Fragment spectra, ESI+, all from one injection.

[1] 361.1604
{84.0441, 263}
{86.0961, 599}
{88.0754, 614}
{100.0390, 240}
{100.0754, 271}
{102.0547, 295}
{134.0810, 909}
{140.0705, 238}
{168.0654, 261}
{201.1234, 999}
Ion formula probably C15H25N2O8+. Estimated probability 0.63. Retention time: 107 s.
Fragment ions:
  201.1234 = C9H17N2O3+ (C6H8O5 lost)
  168.0654 = C8H10NO3+ (C7H15NO5 lost)
  140.0705 = C7H10NO2+
  134.0810 = C5H12NO3+
  102.0547 = C4H8NO2+
  100.0754 = C5H10NO+
  100.0390 = C4H6NO2+
  88.0754 = C4H10NO+
  86.0961 = C5H12N+
  84.0441 = C4H6NO+

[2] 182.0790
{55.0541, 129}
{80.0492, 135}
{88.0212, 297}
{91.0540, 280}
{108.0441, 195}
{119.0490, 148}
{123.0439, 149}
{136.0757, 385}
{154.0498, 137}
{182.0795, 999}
Ion C7H13NNaO3+, likely [M+Na]+ of C7H13NO3; structure open. A better scan would help confirm this. Estimated probability 0.88. Retention time: 111 s.
Fragment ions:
  182.0795 = precursor
  123.0439 = C7H7O2+ (H6NNaO lost)
  108.0441 = C6H6NO+ (CH7NaO2 lost)
  91.0540 = C7H7+ (H6NNaO3 lost)
  80.0492 = C5H6N+ (C2H7NaO3 lost)
  55.0541 = C4H7+ (C3H6NNaO3 lost)

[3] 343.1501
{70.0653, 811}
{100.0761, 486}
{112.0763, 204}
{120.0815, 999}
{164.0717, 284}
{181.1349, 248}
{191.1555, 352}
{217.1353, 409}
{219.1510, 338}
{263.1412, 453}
Ion formula probably C15H23N2O7+. This ion alone may not settle the call. Retention time: 111 s.

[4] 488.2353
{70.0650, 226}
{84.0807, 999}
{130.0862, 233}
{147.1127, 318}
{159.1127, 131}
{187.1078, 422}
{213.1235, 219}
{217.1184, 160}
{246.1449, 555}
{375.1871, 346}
Ion C20H34N5O9+, likely [M+H]+ of C20H33N5O9; structure open. Estimated probability 0.86. Retention time: 115 s.
Fragment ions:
  375.1871 = C15H27N4O7+ (C5H7NO2 lost)
  246.1449 = C10H20N3O4+
  217.1184 = C9H17N2O4+
  213.1235 = C10H17N2O3+
  187.1078 = C8H15N2O3+
  159.1127 = C7H15N2O2+
  147.1127 = C6H15N2O2+
  130.0862 = C6H12NO2+
  84.0807 = C5H10N+
  70.0650 = C4H8N+

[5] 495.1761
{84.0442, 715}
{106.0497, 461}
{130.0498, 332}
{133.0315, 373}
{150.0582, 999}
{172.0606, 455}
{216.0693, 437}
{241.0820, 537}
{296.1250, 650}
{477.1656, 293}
Candidate ion formulas, none certain: C18H31N4O10S+ 0.26. Precursor loses H2O to 477.1656. Small ions: 172.0606 C7H10NO4+, 130.0498 C5H8NO3+, 106.0497 C3H8NO3+, 84.0442 C4H6NO+. Commonly read as 84.0442 (glutamate or glutamine fragment), though other structures fit. Retention time: 116 s.

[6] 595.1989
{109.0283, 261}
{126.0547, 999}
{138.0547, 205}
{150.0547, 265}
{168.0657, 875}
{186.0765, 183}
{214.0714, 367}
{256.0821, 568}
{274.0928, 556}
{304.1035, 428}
Candidate ion formulas, none certain: C23H35N2O16+ 0.53. If C23H35N2O16+: peaks explained: 304.1035 C12H18NO8+, 274.0928 C11H16NO7+, 256.0821 C11H14NO6+, 214.0714 C9H12NO5+, 186.0765 C8H12NO4+, 168.0657 C8H10NO3+, 150.0547 C8H8NO2+, 138.0547 C7H8NO2+, 126.0547 C6H8NO2+, 109.0283 C6H5O2+. Retention time: 117 s.

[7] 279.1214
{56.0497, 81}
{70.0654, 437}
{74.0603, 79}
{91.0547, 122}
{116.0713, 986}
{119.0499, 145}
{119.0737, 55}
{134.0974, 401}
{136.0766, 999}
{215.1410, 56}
Small ions: 91.0547 C7H7+, 74.0603 C3H8NO+, 70.0654 C4H8N+, 56.0497 C3H6N+. Commonly read as 70.0654 (proline immonium), though other structures fit. Retention time: 118 s.

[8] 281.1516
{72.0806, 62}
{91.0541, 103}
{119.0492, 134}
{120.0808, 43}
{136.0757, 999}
Small ions: 91.0541 C7H7+, 72.0806 C4H10N+. Retention time: 119 s.

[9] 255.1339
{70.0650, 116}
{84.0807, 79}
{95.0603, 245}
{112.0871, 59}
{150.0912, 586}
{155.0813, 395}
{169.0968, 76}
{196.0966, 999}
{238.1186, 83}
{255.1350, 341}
Ion formula probably C12H19N2O4+. Likely class: Carboxylic acids and derivatives. Estimated probability 0.59. Retention time: 123 s.
Fragment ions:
  255.1350 = precursor
  196.0966 = C10H14NO3+ (C2H5NO lost)
  169.0968 = C8H13N2O2+ (C4H6O2 lost)
  155.0813 = C7H11N2O2+ (C5H8O2 lost)
  150.0912 = C9H12NO+ (C3H7NO3 lost)
  95.0603 = C5H7N2+ (C7H12O4 lost)
  84.0807 = C5H10N+ (C7H9NO4 lost)
  70.0650 = C4H8N+ (C8H11NO4 lost)

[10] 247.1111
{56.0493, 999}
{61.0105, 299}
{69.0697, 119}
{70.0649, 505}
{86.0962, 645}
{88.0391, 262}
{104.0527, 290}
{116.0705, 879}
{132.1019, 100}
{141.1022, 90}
[M+H]+ of C10H18N2O3S; probably Methionylproline, CSCCC(N)C(=O)N1CCCC1C(=O)O or a near isomer. Likely class: Carboxylic acids and derivatives. Estimated probability 0.72. Retention time: 123 s.
Ranked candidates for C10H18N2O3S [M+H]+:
  Methionylproline, CSCCC(N)C(=O)N1CCCC1C(=O)O 72%
  other 28%
Fragment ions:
  141.1022 = C7H13N2O+ (C3H6O2S lost)
  132.1019 = C6H14NO2+ (C4H5NOS lost)
  116.0705 = C5H10NO2+ (C5H9NOS lost)
  104.0527 = C4H10NS+ (C6H9NO3 lost)
  88.0391 = C3H6NO2+ (C7H13NOS lost)
  86.0962 = C5H12N+ (C5H7NO3S lost)
  70.0649 = C4H8N+ (C6H11NO3S lost)
  69.0697 = C5H9+ (C5H10N2O3S lost)
  61.0105 = C2H5S+ (C8H14N2O3 lost)
  56.0493 = C3H6N+ (C7H13NO3S lost)

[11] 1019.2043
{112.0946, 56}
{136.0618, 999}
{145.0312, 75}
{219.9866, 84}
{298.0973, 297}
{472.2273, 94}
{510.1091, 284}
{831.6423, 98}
Ion C32H49N10O20P2S2+, likely [2M+H]+ of C16H24N5O10PS; structure open. This ion alone may not settle the call. Estimated probability 0.74. Retention time: 125 s.
Fragment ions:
  145.0312 = C6H9O2S+
  136.0618 = C5H6N5+

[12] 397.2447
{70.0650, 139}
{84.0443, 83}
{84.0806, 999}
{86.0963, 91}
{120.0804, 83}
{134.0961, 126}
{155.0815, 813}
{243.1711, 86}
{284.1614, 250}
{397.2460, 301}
Candidate ion formulas, none certain: C19H33N4O5+ 0.62. Top candidate: [M+H]+ of C19H32N4O5. If C19H33N4O5+: peaks explained: 243.1711 C12H23N2O3+, 155.0815 C7H11N2O2+, 134.0961 C9H12N+, 120.0804 C8H10N+, 86.0963 C5H12N+, 84.0806 C5H10N+, 84.0443 C4H6NO+, 70.0650 C4H8N+. Retention time: 126 s.

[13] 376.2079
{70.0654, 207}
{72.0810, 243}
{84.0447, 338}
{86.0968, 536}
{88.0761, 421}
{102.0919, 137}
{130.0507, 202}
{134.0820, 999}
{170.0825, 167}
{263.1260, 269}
Ion C16H30N3O7+, likely [M+H]+ of C16H29N3O7; structure open. Estimated probability 0.94. Retention time: 127 s.
Fragment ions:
  263.1260 = C13H17N3O3+•
  130.0507 = C5H8NO3+
  102.0919 = C5H12NO+
  88.0761 = C4H10NO+
  86.0968 = C5H12N+
  84.0447 = C4H6NO+
  72.0810 = C4H10N+
  70.0654 = C4H8N+

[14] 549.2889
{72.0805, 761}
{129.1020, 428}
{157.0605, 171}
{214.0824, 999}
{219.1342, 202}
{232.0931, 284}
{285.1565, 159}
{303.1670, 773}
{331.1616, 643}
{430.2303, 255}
Small ions: 157.0605 C6H9N2O3+, 129.1020 C6H13N2O+, 72.0805 C4H10N+. Retention time: 128 s.

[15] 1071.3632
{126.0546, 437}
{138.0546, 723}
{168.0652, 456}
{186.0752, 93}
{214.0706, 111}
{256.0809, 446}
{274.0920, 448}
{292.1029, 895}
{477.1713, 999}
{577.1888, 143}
Small ions: 168.0652 C8H10NO3+, 138.0546 C7H8NO2+, 126.0546 C6H8NO2+. Retention time: 129 s.

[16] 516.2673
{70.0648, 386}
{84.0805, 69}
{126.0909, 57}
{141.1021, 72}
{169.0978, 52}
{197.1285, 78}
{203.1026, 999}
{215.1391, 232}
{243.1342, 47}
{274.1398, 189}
Small ions: 141.1021 C7H13N2O+, 126.0909 C7H12NO+, 84.0805 C5H10N+, 70.0648 C4H8N+. Commonly read as 70.0648 (proline immonium), though other structures fit. Retention time: 130 s.

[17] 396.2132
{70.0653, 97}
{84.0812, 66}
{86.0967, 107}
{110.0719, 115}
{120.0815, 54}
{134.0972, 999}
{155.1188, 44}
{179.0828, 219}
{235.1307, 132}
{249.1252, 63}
Ion formula probably C19H30N3O6+. Estimated probability 0.61. Retention time: 132 s.
Fragment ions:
  235.1307 = C12H17N3O2+•
  134.0972 = C9H12N+
  120.0815 = C8H10N+
  110.0719 = C5H8N3+
  86.0967 = C5H12N+
  84.0812 = C5H10N+
  70.0653 = C4H8N+

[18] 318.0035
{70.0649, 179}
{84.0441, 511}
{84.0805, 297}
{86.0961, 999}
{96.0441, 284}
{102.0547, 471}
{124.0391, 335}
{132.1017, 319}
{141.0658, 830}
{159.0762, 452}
Small ions: 124.0391 C6H6NO2+, 102.0547 C4H8NO2+, 96.0441 C5H6NO+, 86.0961 C5H12N+, 84.0805 C5H10N+, 84.0441 C4H6NO+, 70.0649 C4H8N+. Commonly read as 86.0961 (leucine or isoleucine immonium), 84.0805 (lysine or pipecolate immonium), 84.0441 (glutamate or glutamine fragment), though other structures fit. Retention time: 133 s.

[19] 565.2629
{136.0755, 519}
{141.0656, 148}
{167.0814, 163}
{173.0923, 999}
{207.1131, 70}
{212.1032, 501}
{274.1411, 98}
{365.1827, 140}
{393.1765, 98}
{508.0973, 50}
Small ions: 173.0923 C7H13N2O3+, 167.0814 C8H11N2O2+, 141.0656 C6H9N2O2+, 136.0755 C8H10NO+. Commonly read as 136.0755 (tyrosine immonium), though other structures fit. Retention time: 133 s.

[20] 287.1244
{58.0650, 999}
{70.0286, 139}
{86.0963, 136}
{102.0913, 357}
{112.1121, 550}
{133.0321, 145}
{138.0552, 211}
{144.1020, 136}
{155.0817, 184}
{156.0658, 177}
Ion formula probably C12H19N2O6+. This ion alone may not settle the call. Estimated probability 0.75. Retention time: 134 s.
Fragment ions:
  156.0658 = C7H10NO3+ (C5H9NO3 lost)
  155.0817 = C7H11N2O2+ (C5H8O4 lost)
  144.1020 = C7H14NO2+ (C5H5NO4 lost)
  138.0552 = C7H8NO2+ (C5H11NO4 lost)
  112.1121 = C7H14N+ (C5H5NO6 lost)
  102.0913 = C5H12NO+ (C7H7NO5 lost)
  86.0963 = C5H12N+
  70.0286 = C3H4NO+
  58.0650 = C3H8N+

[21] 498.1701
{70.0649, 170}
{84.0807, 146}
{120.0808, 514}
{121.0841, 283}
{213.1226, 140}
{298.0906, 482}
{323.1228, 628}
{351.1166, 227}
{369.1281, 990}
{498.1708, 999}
Tentatively (anNAM)-Ae, CC(=O)NC1C2OCC(O2)C(O)C1OC(C)C(=O)NC(C)C(=O)NC(CCC(=O)O)C(=O)O or a related isomer (C19H29N3O11, [M+Na]+). Likely class: Carboxylic acids and derivatives. This ion alone may not settle the call. Estimated probability 0.53. Retention time: 137 s.
Fragment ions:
  498.1708 = precursor
  369.1281 = C16H21N2O8+ (C3H8NNaO3 lost)
  351.1166 = C14H20N2NaO7+ (C5H9NO4 lost)
  323.1228 = C15H19N2O6+ (C4H10NNaO5 lost)
  213.1226 = C10H17N2O3+
  120.0808 = C8H10N+
  84.0807 = C5H10N+
  70.0649 = C4H8N+

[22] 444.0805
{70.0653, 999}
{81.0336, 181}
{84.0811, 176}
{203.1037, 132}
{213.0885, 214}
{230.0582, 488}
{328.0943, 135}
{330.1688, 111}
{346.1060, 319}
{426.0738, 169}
Small ions: 84.0811 C5H10N+, 81.0336 C5H5O+, 70.0653 C4H8N+. Commonly read as 84.0811 (lysine or pipecolate immonium), 70.0653 (proline immonium), though other structures fit. Retention time: 138 s.

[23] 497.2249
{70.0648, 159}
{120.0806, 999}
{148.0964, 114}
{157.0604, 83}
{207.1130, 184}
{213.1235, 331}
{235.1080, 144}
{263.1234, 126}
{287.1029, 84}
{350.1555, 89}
Ion formula probably C22H33N4O9+. A better scan would help confirm this. Estimated probability 0.73. Retention time: 138 s.
Fragment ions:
  350.1555 = C13H24N3O8+ (C9H9NO lost)
  287.1029 = C15H15N2O4+
  263.1234 = C10H19N2O6+
  235.1080 = C12H15N2O3+
  213.1235 = C10H17N2O3+
  207.1130 = C11H15N2O2+
  157.0604 = C6H9N2O3+
  148.0964 = C6H14NO3+
  120.0806 = C8H10N+
  70.0648 = C4H8N+

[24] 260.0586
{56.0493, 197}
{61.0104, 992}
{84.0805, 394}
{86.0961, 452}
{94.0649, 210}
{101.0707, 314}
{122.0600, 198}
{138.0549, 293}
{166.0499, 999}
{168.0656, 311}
Ion C10H14NO5S+, likely [M+H]+ of C10H13NO5S; structure open. Estimated probability 0.82. Retention time: 139 s.
Fragment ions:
  168.0656 = C8H10NO3+ (C2H4O2S lost)
  166.0499 = C8H8NO3+ (C2H6O2S lost)
  138.0549 = C7H8NO2+ (C3H6O3S lost)
  122.0600 = C7H8NO+ (C3H6O4S lost)
  94.0649 = C6H8N+ (C4H6O5S lost)
  84.0805 = C5H10N+ (C5H4O5S lost)
  61.0104 = C2H5S+ (C8H9NO5 lost)
  56.0493 = C3H6N+

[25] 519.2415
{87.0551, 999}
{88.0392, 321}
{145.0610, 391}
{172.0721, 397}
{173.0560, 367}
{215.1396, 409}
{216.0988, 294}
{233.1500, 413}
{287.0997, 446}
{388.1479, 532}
Small ions: 173.0560 C6H9N2O4+, 145.0610 C5H9N2O3+, 88.0392 C3H6NO2+, 87.0551 C3H7N2O+. Retention time: 139 s.

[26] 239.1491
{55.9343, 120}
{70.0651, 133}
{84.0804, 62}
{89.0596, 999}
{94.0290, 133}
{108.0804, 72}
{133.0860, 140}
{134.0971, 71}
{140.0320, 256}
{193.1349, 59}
Small ions: 133.0860 C6H13O3+, 108.0804 C7H10N+, 94.0290 C5H4NO+, 89.0596 C4H9O2+, 84.0804 C5H10N+, 70.0651 C4H8N+. Commonly read as 89.0596 (polyethylene glycol unit), though other structures fit. Retention time: 139 s.

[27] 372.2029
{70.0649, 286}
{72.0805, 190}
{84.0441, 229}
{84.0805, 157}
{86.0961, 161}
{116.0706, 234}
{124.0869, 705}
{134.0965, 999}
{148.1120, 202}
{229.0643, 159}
Candidate ion formulas, none certain: C19H26N5O3+ 0.49. Small ions: 148.1120 C10H14N+, 134.0965 C9H12N+, 124.0869 C6H10N3+, 116.0706 C5H10NO2+, 86.0961 C5H12N+, 84.0805 C5H10N+, 84.0441 C4H6NO+, 72.0805 C4H10N+, 70.0649 C4H8N+. Commonly read as 86.0961 (leucine or isoleucine immonium), 84.0805 (lysine or pipecolate immonium), 84.0441 (glutamate or glutamine fragment), though other structures fit. Retention time: 142 s.

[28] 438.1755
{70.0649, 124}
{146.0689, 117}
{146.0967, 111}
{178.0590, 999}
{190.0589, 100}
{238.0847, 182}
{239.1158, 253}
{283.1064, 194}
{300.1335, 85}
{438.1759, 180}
Ion formula probably C20H25N5NaO5+. Likely class: Carboxylic acids and derivatives. This ion alone may not settle the call. Estimated probability 0.72. Retention time: 142 s.
Fragment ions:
  438.1759 = precursor
  300.1335 = C16H18N3O3+ (C4H7N2NaO2 lost)
  239.1158 = C13H16N2NaO+ (C7H9N3O4 lost)
  238.0847 = C13H10N4O+•
  190.0589 = C7H9N3NaO2+
  178.0590 = C6H9N3NaO2+
  146.0967 = C10H12N+
  146.0689 = C6H9N3Na+
  70.0649 = C4H8N+

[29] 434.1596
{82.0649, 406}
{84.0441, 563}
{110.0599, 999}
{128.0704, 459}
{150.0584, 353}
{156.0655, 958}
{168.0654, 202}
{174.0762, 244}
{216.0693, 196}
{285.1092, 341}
Candidate ion formulas, none certain: C17H28N3O8S+ 0.42. Small ions: 174.0762 C7H12NO4+, 168.0654 C8H10NO3+, 156.0655 C7H10NO3+, 128.0704 C6H10NO2+, 110.0599 C6H8NO+, 84.0441 C4H6NO+, 82.0649 C5H8N+. Commonly read as 84.0441 (glutamate or glutamine fragment), though other structures fit. Retention time: 144 s.

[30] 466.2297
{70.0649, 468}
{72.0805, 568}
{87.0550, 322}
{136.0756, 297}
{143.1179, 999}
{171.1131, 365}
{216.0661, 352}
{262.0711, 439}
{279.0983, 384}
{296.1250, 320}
Ion C21H32N5O7+, likely [M+H]+ of C21H31N5O7; structure open. Likely class: Polypeptides. Estimated probability 0.84. Retention time: 146 s.
Ranked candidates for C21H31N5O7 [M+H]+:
  CC(C)CC(NC(=O)CN)C(=O)NC(CC(N)=O)C(=O)NC(Cc1ccc(O)cc1)C(=O)O (in silico) 17%
  CCC(C)C(NC(=O)CN)C(=O)NC(CC(N)=O)C(=O)NC(Cc1ccc(O)cc1)C(=O)O (in silico) 3%
  other 80%
Fragment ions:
  296.1250 = C15H20O6+•
  279.0983 = C13H15N2O5+ (C8H17N3O2 lost)
  262.0711 = C13H12NO5+
  216.0661 = C12H10NO3+
  171.1131 = C8H15N2O2+
  143.1179 = C7H15N2O+
  136.0756 = C8H10NO+
  87.0550 = C3H7N2O+
  72.0805 = C4H10N+
  70.0649 = C4H8N+

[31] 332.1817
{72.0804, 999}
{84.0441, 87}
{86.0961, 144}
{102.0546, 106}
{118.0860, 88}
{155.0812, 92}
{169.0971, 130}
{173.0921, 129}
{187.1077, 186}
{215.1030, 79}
Tentatively Val-Asp-Val, CC(C)C(N)C(=O)NC(CC(=O)O)C(=O)NC(C(=O)O)C(C)C or a related isomer (C14H25N3O6, [M+H]+). Estimated probability 0.60. Retention time: 148 s.
Ranked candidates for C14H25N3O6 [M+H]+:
  Val-Asp-Val, CC(C)C(N)C(=O)NC(CC(=O)O)C(=O)NC(C(=O)O)C(C)C 60%
  other 40%
Fragment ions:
  215.1030 = C9H15N2O4+ (C5H11NO2 lost)
  187.1077 = C8H15N2O3+ (C6H11NO3 lost)
  173.0921 = C7H13N2O3+ (C7H13NO3 lost)
  169.0971 = C8H13N2O2+ (C6H13NO4 lost)
  155.0812 = C7H11N2O2+ (C7H15NO4 lost)
  118.0860 = C5H12NO2+
  102.0546 = C4H8NO2+
  86.0961 = C5H12N+
  84.0441 = C4H6NO+
  72.0804 = C4H10N+

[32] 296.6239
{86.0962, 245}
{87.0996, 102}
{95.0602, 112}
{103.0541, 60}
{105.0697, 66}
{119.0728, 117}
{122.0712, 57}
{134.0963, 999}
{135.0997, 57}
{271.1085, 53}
Small ions: 95.0602 C5H7N2+, 86.0962 C5H12N+. Commonly read as 86.0962 (leucine or isoleucine immonium), though other structures fit. Retention time: 150 s.

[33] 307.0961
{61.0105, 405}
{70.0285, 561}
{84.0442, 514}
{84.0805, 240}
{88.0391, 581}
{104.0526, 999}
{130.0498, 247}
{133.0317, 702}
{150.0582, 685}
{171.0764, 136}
Tentatively CSCCC(NC(=O)C(CC(=O)O)NC(C)=O)C(=O)O or a related isomer (C11H18N2O6S, [M+H]+). Likely class: Carboxylic acids and derivatives. Estimated probability 0.50. Retention time: 151 s.
Fragment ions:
  171.0764 = C7H11N2O3+ (C4H8O3S lost)
  150.0582 = C5H12NO2S+ (C6H7NO4 lost)
  133.0317 = C5H9O2S+ (C6H10N2O4 lost)
  130.0498 = C5H8NO3+ (C6H11NO3S lost)
  104.0526 = C4H10NS+
  88.0391 = C3H6NO2+
  84.0805 = C5H10N+
  84.0442 = C4H6NO+
  70.0285 = C3H4NO+
  61.0105 = C2H5S+

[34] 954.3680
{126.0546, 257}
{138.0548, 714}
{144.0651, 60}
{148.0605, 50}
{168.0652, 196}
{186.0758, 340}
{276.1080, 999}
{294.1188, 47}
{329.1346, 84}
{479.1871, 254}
Small ions: 168.0652 C8H10NO3+, 148.0605 C5H10NO4+, 144.0651 C6H10NO3+, 138.0548 C7H8NO2+, 126.0546 C6H8NO2+. Retention time: 152 s.

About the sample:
Source: Amycolatopsis japonicum
MS platform: Orbitrap ID-X
Preparation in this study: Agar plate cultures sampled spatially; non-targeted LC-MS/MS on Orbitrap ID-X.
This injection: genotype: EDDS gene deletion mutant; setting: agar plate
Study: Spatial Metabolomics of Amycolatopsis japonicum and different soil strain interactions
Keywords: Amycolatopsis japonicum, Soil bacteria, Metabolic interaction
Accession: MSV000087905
